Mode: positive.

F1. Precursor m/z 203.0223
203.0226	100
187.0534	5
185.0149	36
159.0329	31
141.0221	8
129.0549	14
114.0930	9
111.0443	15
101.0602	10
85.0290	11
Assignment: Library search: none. Formula: undetermined. Neutral losses: CO2 to 159.0329. Fragments with one fitting formula: 85.0290 C4H5O2+. It comes off at 44 s.

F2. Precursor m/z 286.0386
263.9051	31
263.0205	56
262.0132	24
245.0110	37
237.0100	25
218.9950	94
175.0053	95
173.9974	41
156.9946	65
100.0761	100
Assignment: Likely metal adduct ion. It comes off at 81 s.

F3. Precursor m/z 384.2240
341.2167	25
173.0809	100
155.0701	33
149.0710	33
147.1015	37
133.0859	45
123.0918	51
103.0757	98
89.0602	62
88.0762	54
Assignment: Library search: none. Formula: undetermined. Neutral losses: HNCO to 341.2167. Fragments with one fitting formula: 89.0602 C4H9O2+, 88.0762 C4H10NO+. Commonly read as 89.0602 (polyethylene glycol unit), though other structures fit. It comes off at 157 s.

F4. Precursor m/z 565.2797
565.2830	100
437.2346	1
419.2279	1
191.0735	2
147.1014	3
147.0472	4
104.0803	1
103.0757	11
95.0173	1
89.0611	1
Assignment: C24H46NaO13+; most likely C24H46O13 as [M+Na]+. No structure assigned. This ion alone may not settle the call. It comes off at 181 s.
Fragment ions: 565.2830 = precursor; 147.1014 = C7H15O3+; 103.0757 = C5H11O2+; 89.0611 = C4H9O2+

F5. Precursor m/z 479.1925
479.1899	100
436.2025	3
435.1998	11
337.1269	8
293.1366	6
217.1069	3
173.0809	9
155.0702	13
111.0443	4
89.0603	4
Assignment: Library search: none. Formula: undetermined. Neutral losses: CO2 to 435.1998. Fragments with one fitting formula: 89.0603 C4H9O2+. Commonly read as 89.0603 (polyethylene glycol unit), though other structures fit. It comes off at 229 s.

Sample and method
Sample origin: Homo sapiens
Acquired on: Q Exactive
Preparation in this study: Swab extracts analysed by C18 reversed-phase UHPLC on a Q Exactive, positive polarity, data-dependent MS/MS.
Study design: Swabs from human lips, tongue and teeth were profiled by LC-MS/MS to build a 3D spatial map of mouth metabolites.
Material: mouth swab
Method: C18 RP-UHPLC, Q Exactive, positive mode
Project: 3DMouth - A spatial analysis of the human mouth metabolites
